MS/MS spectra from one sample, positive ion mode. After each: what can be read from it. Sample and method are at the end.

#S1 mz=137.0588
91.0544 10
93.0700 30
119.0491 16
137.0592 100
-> Likely formula C8H8O2 ([M+H]+, ion C8H9O2+). (p = 0.87). Eluted at 217 s.
Assigned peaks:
137.0592 = precursor
119.0491 = C8H7O+
93.0700 = C7H9+
91.0544 = C7H7+
Candidates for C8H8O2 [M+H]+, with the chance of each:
o-Toluic acid, Cc1ccccc1C(=O)O, p=7%
Phenylacetic acid, O=C(O)Cc1ccccc1, p=3%
not listed, p=90%

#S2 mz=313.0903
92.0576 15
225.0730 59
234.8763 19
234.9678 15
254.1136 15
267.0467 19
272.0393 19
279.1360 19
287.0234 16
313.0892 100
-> Ion formula probably C12H18NaO8+. A better scan would help confirm this. Eluted at 214 s.

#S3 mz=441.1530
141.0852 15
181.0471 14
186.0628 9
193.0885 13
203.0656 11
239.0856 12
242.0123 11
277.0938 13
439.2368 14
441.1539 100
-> Ion formula probably C22H26NaO8+. A better scan would help confirm this. Eluted at 227 s.

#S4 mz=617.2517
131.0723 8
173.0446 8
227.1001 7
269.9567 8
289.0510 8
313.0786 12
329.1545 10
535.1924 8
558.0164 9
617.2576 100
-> Ion formula probably C30H42NaO12+. A better scan would help confirm this. Eluted at 226 s.

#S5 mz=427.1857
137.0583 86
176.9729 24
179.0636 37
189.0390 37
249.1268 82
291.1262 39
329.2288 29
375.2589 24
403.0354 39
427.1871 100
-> Ion formula probably C23H27N2O6+. (p = 0.60). Eluted at 226 s.
Assigned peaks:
427.1871 = precursor
291.1262 = C19H17NO2+•
249.1268 = C18H17O+
189.0390 = C7H9O6+
137.0583 = C8H9O2+
Candidates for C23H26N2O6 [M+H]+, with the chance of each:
CCOc1ccc(N(CCC#N)C(=O)COC(=O)CCc2ccc(OC)c(O)c2)cc1, p=11%
not listed, p=89%

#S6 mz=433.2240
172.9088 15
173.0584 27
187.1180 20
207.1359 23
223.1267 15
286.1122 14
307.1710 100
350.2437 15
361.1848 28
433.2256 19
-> Ion formula probably C24H33O7+. A better scan would help confirm this. Eluted at 225 s.

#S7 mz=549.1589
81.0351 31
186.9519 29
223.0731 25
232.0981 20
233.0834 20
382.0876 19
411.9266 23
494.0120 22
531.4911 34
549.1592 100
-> Ion formula probably C24H30NaO13+. A better scan would help confirm this. Some main peaks are unassigned, so the spectrum may be mixed. Eluted at 207 s.

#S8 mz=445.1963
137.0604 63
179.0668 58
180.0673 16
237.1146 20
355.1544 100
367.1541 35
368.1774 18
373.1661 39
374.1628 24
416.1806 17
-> Ion formula probably C23H29N2O7+. (p = 0.53). Eluted at 219 s.
Assigned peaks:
374.1628 = C23H22N2O3+•
373.1661 = C21H25O6+
367.1541 = C22H23O5+
355.1544 = C21H23O5+
237.1146 = C16H15NO+•
179.0668 = C5H11N2O5+
137.0604 = C8H9O2+

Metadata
Organism: Homo sapiens
Mass spectrometer: maXis
Preparation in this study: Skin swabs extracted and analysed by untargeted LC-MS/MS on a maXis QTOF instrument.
Clinical group: psoriasis
Material: skin swab
Data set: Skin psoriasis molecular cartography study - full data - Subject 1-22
